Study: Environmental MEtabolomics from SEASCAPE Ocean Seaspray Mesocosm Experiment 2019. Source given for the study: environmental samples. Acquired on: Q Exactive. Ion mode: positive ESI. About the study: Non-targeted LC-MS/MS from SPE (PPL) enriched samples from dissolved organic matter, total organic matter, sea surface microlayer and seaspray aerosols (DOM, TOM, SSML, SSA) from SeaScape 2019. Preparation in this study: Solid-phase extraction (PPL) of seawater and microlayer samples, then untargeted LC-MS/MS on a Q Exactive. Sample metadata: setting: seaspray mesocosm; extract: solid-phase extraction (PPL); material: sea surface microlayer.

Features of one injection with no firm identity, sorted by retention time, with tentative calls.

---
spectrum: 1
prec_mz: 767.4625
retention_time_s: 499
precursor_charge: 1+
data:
  87.0437: 24.32  # C4H7O2+
  89.0594: 100.00  # C4H9O2+
  107.0692: 5.81  # C4H11O3+
  131.0690: 5.15  # C6H11O3+
  133.0858: 42.21  # C6H13O3+
  177.1099: 4.65
Assignment: Tentative composition C34H71O18+. This ion alone may not settle the call. (p = 0.65)

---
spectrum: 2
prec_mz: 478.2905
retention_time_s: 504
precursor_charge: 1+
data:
  102.0660: 6.05  # C3H8N3O+
  122.0711: 15.45  # C6H8N3+
  443.2533: 4.02  # C25H35N2O5+ loss of H2O + NH3
  460.2804: 100.00  # C25H38N3O5+ loss of H2O
  478.2909: 97.95  # precursor
Assignment: Ion C25H40N3O6+, likely [M+H]+ of C25H39N3O6; structure open. (p = 0.84)

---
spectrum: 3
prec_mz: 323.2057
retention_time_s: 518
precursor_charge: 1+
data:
  59.0489: 81.64  # C3H7O+
  61.9918: 4.50
  63.9088: 4.19
  67.9583: 4.88
  72.0410: 4.36
  86.0072: 4.11
  101.0865: 5.17
  103.0750: 13.37  # C5H11O2+
  104.0886: 4.43
  118.8917: 5.19
  124.8950: 4.91
  131.0700: 100.00  # C6H11O3+
  149.0227: 7.39
  152.0181: 5.08
  162.9768: 4.92
  165.0901: 5.17  # C10H13O2+
  175.0750: 4.91  # C11H11O2+
  202.8251: 4.20
  259.1324: 7.81
  286.8074: 4.27
Assignment: Ion C15H31O7+, likely [M+H]+ of C15H30O7; structure open. This scan alone may not settle the call. (p = 0.81)

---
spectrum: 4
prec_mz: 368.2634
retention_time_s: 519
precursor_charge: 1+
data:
  59.0489: 29.88  # C3H7O+
  81.9402: 6.79
  90.0767: 5.62
  95.0153: 6.43
  102.9518: 6.30
  103.0741: 17.94
  117.0898: 6.44  # C6H13O2+
  131.0699: 100.00  # C6H11O3+
  202.1036: 5.98
  280.1706: 6.76
  320.3484: 6.62
  333.1671: 7.46
Assignment: Ion C17H38NO7+, likely [M+NH4]+ of C17H34O7; structure open. Likely class: Organooxygen compounds. This scan alone may not settle the call. (p = 0.92)

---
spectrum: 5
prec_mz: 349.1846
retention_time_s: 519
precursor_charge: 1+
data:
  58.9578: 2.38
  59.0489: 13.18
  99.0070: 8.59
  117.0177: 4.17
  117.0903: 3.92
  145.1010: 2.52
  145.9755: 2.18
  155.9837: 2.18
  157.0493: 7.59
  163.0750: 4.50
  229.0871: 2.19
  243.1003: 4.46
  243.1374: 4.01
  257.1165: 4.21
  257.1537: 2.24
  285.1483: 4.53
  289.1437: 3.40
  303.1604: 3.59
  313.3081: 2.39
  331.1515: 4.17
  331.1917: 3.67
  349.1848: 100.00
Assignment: Tentative composition C16H29O8+. This scan alone may not settle the call.

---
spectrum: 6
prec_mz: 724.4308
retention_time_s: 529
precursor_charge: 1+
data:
  73.0280: 100.00  # C3H5O2+
  87.0432: 9.99  # C4H7O2+
  89.0593: 60.25  # C4H9O2+
  116.8788: 4.00
  131.0700: 4.41  # C6H11O3+
  133.0856: 26.27  # C6H13O3+
  217.8529: 4.49
  555.5627: 4.02
  638.7734: 4.08
Assignment: Ion C31H66NO17+, likely [M+NH4]+ of C31H62O17; structure open. Likely class: Carboxylic acids and derivatives. (p = 0.81).
Possible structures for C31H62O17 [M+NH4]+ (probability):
15% O=C(O)CCOCCOCCOCCOCCOCCOCCOCCOCCOCCOCCOCCOCCOCCOCCO
10% O=COCCOCCOCCOCCOCCOCCOCCOCCOCCOCCOCCOCCOCCOCCOCCO (in silico)
8% COC(=O)COCCOCCOCCOCCOCCOCCOCCOCCOCCOCCOCCOCCOCCOCCO
67% not listed

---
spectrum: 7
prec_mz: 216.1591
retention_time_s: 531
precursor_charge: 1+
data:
  77.0317: 55.50
  153.1264: 53.34  # C10H17O+ loss of CH5NO2
  186.1199: 53.38
  198.1482: 100.00  # C11H20NO2+ loss of H2O
Assignment: Ion C11H22NO3+, likely [M+H]+ of C11H21NO3; structure open. (p = 0.71)

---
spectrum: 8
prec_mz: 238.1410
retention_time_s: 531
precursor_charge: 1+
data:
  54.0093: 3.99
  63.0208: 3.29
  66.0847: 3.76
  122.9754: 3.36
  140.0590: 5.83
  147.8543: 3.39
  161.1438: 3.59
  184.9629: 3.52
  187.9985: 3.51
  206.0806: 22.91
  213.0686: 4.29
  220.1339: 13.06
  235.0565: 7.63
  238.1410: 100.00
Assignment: The ion is C11H21NNaO3+. This ion alone may not settle the call.

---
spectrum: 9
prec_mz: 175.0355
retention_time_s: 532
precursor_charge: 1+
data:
  88.0211: 95.07  # C3H6NS+ loss of C3H5NS
  119.0848: 4.36
  122.0089: 100.00  # C3H8NS2+ loss of C3H3N
  147.0801: 6.24
  151.9407: 5.35
  169.0643: 6.33
  175.0388: 7.29
Assignment: Tentative composition C6H11N2S2+. This spectrum alone may not be enough to confirm it. (p = 0.78)

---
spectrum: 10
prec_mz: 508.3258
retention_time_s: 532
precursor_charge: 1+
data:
  110.0708: 4.55
  110.0960: 67.97  # C7H12N+
  122.0709: 7.92
  123.0788: 6.26
  124.0865: 4.03
  149.0815: 4.14
  263.0952: 17.18
  281.1059: 31.20
  416.3141: 12.65  # C26H42NO3+ loss of C2H4O4
  434.3252: 25.66  # C26H44NO4+ loss of C2H2O3
  472.3044: 35.50  # C28H42NO5+ loss of 2 H2O
  490.3149: 100.00  # C28H44NO6+ loss of H2O
  508.3275: 36.35  # precursor
Assignment: Ion C28H46NO7+, likely [M+H]+ of C28H45NO7; structure open. (p = 0.71).
Possible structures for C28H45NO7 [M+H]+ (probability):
8% Borrelidin J, CC(CC(C)CC(C)C(O)C(C#N)=CC=CCC(O)C1CCCC1C(=O)O)CC(C)C(O)CC(=O)O
8% CC1CCC2N(C1)CC1C(C(O)C(O)C3(O)C1CC14OCC5(O)C(O)CCC1(C)C5CCC34)C2(C)O (in silico)
84% not listed

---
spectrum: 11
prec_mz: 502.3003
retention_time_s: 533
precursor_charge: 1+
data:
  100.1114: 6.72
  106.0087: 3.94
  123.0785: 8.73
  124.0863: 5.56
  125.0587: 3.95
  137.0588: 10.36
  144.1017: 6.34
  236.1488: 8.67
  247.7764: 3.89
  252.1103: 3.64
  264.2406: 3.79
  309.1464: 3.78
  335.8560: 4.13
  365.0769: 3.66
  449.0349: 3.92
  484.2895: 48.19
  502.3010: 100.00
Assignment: Neutral losses: H2O to 484.2895. Small ions: 144.1017 C7H14NO2+, 124.0863 C6H10N3+, 100.1114 C6H14N+.

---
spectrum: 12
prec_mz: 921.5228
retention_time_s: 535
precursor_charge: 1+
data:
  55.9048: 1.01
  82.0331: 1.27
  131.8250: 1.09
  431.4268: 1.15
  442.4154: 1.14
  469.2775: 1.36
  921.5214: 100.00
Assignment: Tentative composition C40H82NaO21+. This ion alone may not settle the call.

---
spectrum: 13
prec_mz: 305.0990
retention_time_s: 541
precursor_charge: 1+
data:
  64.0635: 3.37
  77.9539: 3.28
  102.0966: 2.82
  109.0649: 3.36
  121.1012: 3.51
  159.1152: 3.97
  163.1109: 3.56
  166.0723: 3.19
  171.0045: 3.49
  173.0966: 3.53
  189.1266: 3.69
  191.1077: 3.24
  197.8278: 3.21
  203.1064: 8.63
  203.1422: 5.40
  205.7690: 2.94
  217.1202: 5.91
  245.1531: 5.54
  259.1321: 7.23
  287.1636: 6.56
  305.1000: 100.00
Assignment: Tentative composition C14H18NaO6+. This scan alone may not settle the call.

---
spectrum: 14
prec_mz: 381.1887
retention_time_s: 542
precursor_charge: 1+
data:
  123.0414: 34.13  # C5H8NaO2+
  137.0564: 16.25  # C6H10NaO2+
  165.0510: 5.58  # C7H10NaO3+
  179.1042: 27.51  # C9H16NaO2+
  181.0826: 8.17  # C8H14NaO3+
  187.1316: 8.15  # C10H19O3+
  191.0675: 8.18  # C9H12NaO3+
  193.1181: 9.88
  206.1233: 5.72
  207.0980: 12.48  # C10H16NaO3+
  209.0781: 97.12  # C9H14NaO4+
  221.1121: 9.80
  223.0927: 14.43  # C10H16NaO4+
  235.1292: 5.75  # C12H20NaO3+
  249.1068: 11.03
  267.1197: 100.00  # C12H20NaO5+
  271.1297: 6.24
  293.1714: 9.06  # C15H26NaO4+ loss of C3H4O3
  299.1273: 5.77
  323.1441: 10.40
  349.2074: 9.19
  381.1854: 63.67  # precursor
Assignment: Ion C18H30NaO7+, likely [M+Na]+ of C18H30O7; structure open. (p = 0.84)

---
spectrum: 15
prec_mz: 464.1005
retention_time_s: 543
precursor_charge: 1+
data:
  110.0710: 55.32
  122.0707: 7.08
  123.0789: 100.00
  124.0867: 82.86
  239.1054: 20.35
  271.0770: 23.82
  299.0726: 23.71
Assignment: Small ions: 124.0867 C6H10N3+, 122.0707 C6H8N3+, 110.0710 C5H8N3+.

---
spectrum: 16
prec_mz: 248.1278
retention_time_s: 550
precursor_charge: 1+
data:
  83.0852: 16.80  # C6H11+ (*C1CCCCC1)
  100.1117: 10.63  # C6H14N+ (*NC1CCCCC1)
  148.0391: 100.00  # C8H6NO2+
  149.0230: 82.23  # C8H5O3+ (*C(=O)c1ccccc1C(=O)O)
  230.1171: 14.83  # C14H16NO2+ loss of H2O
Assignment: [M+H]+ of C14H17NO3, probably 2-(cyclohexylcarbamoyl)benzoic acid, O=C(O)c1ccccc1C(=O)NC1CCCCC1. (p = 0.76).
Possible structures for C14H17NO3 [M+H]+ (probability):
76% 2-(cyclohexylcarbamoyl)benzoic acid, O=C(O)c1ccccc1C(=O)NC1CCCCC1
24% not listed

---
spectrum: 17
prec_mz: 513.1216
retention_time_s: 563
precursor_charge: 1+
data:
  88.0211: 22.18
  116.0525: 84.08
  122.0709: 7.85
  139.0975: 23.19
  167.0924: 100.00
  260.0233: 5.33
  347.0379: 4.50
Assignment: Small ions: 167.0924 C7H11N4O+, 139.0975 C6H11N4+, 122.0709 C6H8N3+.

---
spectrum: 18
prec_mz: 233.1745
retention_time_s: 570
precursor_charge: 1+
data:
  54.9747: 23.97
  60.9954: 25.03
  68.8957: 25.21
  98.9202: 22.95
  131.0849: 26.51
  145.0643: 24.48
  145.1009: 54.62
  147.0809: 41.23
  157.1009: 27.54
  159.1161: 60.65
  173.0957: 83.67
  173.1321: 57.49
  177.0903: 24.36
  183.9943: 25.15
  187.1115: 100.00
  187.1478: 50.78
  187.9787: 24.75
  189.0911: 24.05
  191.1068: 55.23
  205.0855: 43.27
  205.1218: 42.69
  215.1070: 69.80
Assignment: Unassigned.

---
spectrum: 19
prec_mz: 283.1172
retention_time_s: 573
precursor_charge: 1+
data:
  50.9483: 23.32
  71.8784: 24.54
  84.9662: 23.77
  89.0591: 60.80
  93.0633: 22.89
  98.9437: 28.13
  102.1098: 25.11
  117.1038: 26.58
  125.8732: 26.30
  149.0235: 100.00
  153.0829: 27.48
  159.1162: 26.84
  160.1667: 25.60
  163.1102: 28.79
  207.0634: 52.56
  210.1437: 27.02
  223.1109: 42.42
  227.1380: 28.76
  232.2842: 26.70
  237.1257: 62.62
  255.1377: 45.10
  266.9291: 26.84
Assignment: Tentative composition C14H19O6+.

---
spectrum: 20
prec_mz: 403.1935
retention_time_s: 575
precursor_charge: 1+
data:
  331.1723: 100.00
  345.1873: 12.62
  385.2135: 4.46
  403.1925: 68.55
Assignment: Ranked ion formulas (unconfirmed): C23H31O4S+, score 0.63. Top candidate: [M+H]+ of C23H30O4S. Under C23H31O4S+: main product ions: 345.1873 C21H29O2S+, 331.1723 C20H27O2S+.

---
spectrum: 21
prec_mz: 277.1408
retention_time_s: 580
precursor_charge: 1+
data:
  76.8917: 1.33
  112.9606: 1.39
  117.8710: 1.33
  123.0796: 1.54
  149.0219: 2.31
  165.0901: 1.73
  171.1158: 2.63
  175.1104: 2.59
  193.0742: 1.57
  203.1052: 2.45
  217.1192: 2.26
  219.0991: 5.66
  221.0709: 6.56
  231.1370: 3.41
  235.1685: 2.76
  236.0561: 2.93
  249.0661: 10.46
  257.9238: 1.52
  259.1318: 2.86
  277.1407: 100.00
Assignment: Tentative composition C14H22NaO4+. This scan alone may not settle the call.

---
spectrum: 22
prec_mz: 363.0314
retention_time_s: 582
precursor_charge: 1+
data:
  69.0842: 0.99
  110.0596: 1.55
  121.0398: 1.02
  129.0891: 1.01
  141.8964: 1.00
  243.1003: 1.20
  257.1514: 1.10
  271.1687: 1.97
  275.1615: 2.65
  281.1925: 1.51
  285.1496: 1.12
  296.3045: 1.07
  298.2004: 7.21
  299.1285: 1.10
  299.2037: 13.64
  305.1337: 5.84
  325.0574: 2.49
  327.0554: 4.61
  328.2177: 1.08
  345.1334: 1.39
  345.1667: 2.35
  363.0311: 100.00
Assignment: Neutral losses: HCl to 327.0554. Small ions: 110.0596 C6H8NO+.
